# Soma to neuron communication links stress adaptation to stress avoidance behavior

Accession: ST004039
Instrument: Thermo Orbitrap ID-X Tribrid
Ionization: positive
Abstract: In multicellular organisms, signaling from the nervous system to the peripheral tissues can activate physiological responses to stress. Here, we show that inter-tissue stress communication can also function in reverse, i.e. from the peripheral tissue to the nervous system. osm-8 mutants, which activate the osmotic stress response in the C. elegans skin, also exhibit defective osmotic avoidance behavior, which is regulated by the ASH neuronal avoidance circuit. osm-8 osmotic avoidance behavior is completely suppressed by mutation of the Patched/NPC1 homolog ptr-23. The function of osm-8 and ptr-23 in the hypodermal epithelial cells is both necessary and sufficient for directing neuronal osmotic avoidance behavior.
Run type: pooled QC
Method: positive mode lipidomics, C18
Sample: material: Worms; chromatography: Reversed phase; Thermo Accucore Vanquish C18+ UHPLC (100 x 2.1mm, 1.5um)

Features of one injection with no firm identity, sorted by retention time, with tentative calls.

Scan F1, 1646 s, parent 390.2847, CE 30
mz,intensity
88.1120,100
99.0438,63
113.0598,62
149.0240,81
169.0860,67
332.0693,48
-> Tentative composition C20H40NO6+. A better scan would help confirm this. (p = 0.88) The spectrum may be mixed.
Fragment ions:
88.1120 = C5H14N+
99.0438 = C5H7O2+
113.0598 = C6H9O2+
149.0240 = C8H5O3+
169.0860 = C9H13O3+

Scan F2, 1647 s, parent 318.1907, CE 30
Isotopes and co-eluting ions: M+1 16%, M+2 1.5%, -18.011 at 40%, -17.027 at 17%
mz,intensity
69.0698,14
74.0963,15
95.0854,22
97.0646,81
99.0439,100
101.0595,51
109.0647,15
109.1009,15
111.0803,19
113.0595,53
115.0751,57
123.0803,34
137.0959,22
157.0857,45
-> Ion C15H28NO6+, likely [M+NH4]+ of C15H24O6; structure open. (p = 0.87).
Fragment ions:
69.0698 = C5H9+
95.0854 = C7H11+
97.0646 = C6H9O+
99.0439 = C5H7O2+
101.0595 = C5H9O2+
109.0647 = C7H9O+
109.1009 = C8H13+
111.0803 = C7H11O+
113.0595 = C6H9O2+
115.0751 = C6H11O2+
123.0803 = C8H11O+ (C7H17NO5 lost)
137.0959 = C9H13O+ (C6H15NO5 lost)
157.0857 = C8H13O3+ (C7H15NO3 lost)

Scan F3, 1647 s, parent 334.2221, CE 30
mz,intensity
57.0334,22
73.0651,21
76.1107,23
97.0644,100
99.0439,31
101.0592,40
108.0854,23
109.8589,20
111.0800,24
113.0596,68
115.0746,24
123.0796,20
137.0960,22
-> Tentative composition C16H32NO6+. (p = 0.68) The spectrum may be mixed.
Fragment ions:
57.0334 = C3H5O+
73.0651 = C4H9O+
97.0644 = C6H9O+
99.0439 = C5H7O2+
101.0592 = C5H9O2+
111.0800 = C7H11O+
113.0596 = C6H9O2+
115.0746 = C6H11O2+
123.0796 = C8H11O+
137.0960 = C9H13O+ (C7H19NO5 lost)
Chance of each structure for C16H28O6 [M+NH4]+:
CCCCOC1C(C2COC(C)(C)O2)OC2OC(C)(C)OC21 (17%)
other (83%)

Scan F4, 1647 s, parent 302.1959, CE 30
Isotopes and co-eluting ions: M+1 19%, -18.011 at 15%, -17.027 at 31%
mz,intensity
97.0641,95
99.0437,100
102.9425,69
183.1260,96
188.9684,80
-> Tentative composition C15H28NO5+. (p = 0.69).
Fragment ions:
97.0641 = C6H9O+
99.0437 = C5H7O2+

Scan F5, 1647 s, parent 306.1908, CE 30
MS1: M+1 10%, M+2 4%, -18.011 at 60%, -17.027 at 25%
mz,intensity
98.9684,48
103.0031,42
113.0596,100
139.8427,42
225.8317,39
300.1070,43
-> The ion is C14H28NO6+. A better scan would help confirm this. Much of the strong signal is not assigned to this ion.

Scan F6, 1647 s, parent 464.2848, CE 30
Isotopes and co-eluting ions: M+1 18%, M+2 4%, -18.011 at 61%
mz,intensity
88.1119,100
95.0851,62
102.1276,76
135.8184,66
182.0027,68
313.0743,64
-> Tentative composition C22H42NO9+. A better scan would help confirm this. (p = 0.74).
Fragment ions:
95.0851 = C7H11+

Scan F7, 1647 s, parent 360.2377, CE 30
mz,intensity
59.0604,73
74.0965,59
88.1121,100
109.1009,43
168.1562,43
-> Tentative composition C18H34NO6+. A better scan would help confirm this. (p = 0.88) The spectrum may be mixed.
Fragment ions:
74.0965 = C4H12N+
88.1121 = C5H14N+
109.1009 = C8H13+

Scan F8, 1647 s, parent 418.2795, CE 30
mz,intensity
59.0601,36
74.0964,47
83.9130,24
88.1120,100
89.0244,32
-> Tentative composition C21H40NO7+. A better scan would help confirm this. (p = 0.88) The spectrum may be mixed.
Fragment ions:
74.0964 = C4H12N+
88.1120 = C5H14N+

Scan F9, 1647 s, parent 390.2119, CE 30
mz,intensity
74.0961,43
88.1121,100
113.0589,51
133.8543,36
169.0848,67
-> Tentative composition C18H32NO8+. (p = 0.90) The spectrum may be mixed.
Fragment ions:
74.0961 = C4H12N+
88.1121 = C5H14N+
113.0589 = C6H9O2+
169.0848 = C9H13O3+

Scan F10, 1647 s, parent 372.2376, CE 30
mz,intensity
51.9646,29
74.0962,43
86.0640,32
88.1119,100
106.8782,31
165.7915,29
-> Tentative composition C19H34NO6+. A better scan would help confirm this. (p = 0.84) The spectrum may be mixed.
Fragment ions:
74.0962 = C4H12N+
88.1119 = C5H14N+

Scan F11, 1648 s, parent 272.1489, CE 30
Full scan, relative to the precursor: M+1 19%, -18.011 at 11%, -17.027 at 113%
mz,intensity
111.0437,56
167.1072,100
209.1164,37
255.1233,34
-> Tentative composition C13H22NO5+. (p = 0.83).
Fragment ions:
111.0437 = C6H7O2+ (C7H15NO3 lost)
167.1072 = C10H15O2+ (C3H7NO3 lost)
209.1164 = C12H17O3+ (CH5NO2 lost)

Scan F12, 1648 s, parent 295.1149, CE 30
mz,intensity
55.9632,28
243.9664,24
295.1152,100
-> Tentative composition C13H20NaO6+. Another ion of the same compound would help confirm this. The spectrum may be mixed.

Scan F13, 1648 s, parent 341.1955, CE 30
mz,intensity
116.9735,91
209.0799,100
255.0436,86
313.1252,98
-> Tentative composition C18H29O6+. Another ion of the same compound would help confirm this. The spectrum may be mixed.

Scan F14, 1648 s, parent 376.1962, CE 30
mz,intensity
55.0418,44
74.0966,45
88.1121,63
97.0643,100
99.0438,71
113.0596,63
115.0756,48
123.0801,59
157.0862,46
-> Tentative composition C17H30NO8+. (p = 0.62) The spectrum may be mixed.
Fragment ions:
74.0966 = C4H12N+
88.1121 = C5H14N+
97.0643 = C6H9O+
99.0438 = C5H7O2+
113.0596 = C6H9O2+
115.0756 = C6H11O2+
123.0801 = C8H11O+
157.0862 = C8H13O3+

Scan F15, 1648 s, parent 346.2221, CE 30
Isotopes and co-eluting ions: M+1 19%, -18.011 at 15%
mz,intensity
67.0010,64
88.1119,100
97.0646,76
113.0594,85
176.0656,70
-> Tentative composition C17H32NO6+. A better scan would help confirm this. (p = 0.88).
Fragment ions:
88.1119 = C5H14N+
97.0646 = C6H9O+
113.0594 = C6H9O2+

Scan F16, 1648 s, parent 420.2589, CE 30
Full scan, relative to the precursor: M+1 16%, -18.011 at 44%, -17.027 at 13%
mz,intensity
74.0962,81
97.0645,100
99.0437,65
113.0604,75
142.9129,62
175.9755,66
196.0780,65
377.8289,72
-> Tentative composition C20H38NO8+. A better scan would help confirm this. (p = 0.87).
Fragment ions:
97.0645 = C6H9O+
99.0437 = C5H7O2+
113.0604 = C6H9O2+

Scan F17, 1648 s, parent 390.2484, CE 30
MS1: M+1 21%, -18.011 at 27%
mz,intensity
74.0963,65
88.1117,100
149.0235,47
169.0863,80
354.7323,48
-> Tentative composition C19H36NO7+. (p = 0.84).
Fragment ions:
74.0963 = C4H12N+
88.1117 = C5H14N+
149.0235 = C8H5O3+
169.0863 = C9H13O3+

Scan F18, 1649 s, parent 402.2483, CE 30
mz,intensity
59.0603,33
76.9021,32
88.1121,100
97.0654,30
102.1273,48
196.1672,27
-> Tentative composition C20H36NO7+. A better scan would help confirm this. (p = 0.71) The spectrum may be mixed.
Fragment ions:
88.1121 = C5H14N+
97.0654 = C6H9O+
102.1273 = C6H16N+

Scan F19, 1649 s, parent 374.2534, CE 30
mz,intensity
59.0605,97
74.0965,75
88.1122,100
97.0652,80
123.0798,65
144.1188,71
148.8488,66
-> Tentative composition C19H36NO6+. A better scan would help confirm this. (p = 0.80) The spectrum may be mixed.
Fragment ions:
74.0965 = C4H12N+
88.1122 = C5H14N+
97.0652 = C6H9O+
123.0798 = C8H11O+

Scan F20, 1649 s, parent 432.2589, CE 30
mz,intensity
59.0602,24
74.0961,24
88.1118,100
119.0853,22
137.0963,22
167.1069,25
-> Tentative composition C21H38NO8+. A better scan would help confirm this. (p = 0.76) The spectrum may be mixed.
Fragment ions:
74.0961 = C4H12N+
88.1118 = C5H14N+
119.0853 = C9H11+
137.0963 = C9H13O+
167.1069 = C10H15O2+

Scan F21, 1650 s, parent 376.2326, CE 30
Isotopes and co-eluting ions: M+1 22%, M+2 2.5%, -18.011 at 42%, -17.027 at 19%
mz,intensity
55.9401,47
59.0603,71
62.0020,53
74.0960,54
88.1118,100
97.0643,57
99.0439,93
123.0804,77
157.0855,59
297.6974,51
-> The ion is C18H34NO7+. A better scan would help confirm this. (p = 0.95).
Fragment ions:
62.0020 = C4N+
74.0960 = C4H12N+
88.1118 = C5H14N+
97.0643 = C6H9O+
99.0439 = C5H7O2+
123.0804 = C8H11O+
157.0855 = C8H13O3+

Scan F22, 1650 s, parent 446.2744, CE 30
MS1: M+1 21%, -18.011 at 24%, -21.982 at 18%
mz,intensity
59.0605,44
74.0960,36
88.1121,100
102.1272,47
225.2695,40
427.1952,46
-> Tentative composition C22H40NO8+. Another ion of the same compound would help confirm this. (p = 0.73).
Fragment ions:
74.0960 = C4H12N+
88.1121 = C5H14N+
102.1272 = C6H16N+

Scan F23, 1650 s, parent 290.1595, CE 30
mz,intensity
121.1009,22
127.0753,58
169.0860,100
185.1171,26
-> Tentative composition C13H24NO6+. (p = 0.84) The spectrum may be mixed.
Fragment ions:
121.1009 = C9H13+ (C4H11NO6 lost)
127.0753 = C7H11O2+ (C6H13NO4 lost)
169.0860 = C9H13O3+ (C4H11NO3 lost)
185.1171 = C10H17O3+ (C3H7NO3 lost)

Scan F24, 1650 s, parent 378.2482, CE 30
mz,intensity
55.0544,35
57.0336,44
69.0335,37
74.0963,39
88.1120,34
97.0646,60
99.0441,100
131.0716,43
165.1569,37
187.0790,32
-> The ion is C18H36NO7+. A better scan would help confirm this. (p = 0.96) The spectrum may be mixed.
Fragment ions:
55.0544 = C4H7+
57.0336 = C3H5O+
69.0335 = C4H5O+
97.0646 = C6H9O+
99.0441 = C5H7O2+

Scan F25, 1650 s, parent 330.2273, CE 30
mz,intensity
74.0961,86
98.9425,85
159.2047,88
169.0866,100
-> Tentative composition C17H32NO5+. A better scan would help confirm this. The spectrum may be mixed.

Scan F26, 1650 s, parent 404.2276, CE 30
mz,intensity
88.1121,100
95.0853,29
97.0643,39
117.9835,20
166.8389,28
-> Small ions: 97.0643 C6H9O+, 95.0853 C7H11+, 88.1121 C5H14N+. No confident formula. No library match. The spectrum may be mixed.

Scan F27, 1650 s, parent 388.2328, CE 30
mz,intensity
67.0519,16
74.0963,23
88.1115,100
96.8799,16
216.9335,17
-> Tentative composition C19H34NO7+. Another ion of the same compound would help confirm this. (p = 0.72) The spectrum may be mixed.
Fragment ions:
74.0963 = C4H12N+
88.1115 = C5H14N+

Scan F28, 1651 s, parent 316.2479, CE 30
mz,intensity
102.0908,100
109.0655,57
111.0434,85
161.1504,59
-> Tentative composition C17H34NO4+. (p = 0.74) The spectrum may be mixed.
Fragment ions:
109.0655 = C7H9O+
111.0434 = C6H7O2+

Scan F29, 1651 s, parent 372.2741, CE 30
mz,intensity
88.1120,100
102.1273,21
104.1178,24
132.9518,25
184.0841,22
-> The ion is C20H38NO5+. A better scan would help confirm this. (p = 0.93) The spectrum may be mixed.
Fragment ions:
88.1120 = C5H14N+
102.1273 = C6H16N+
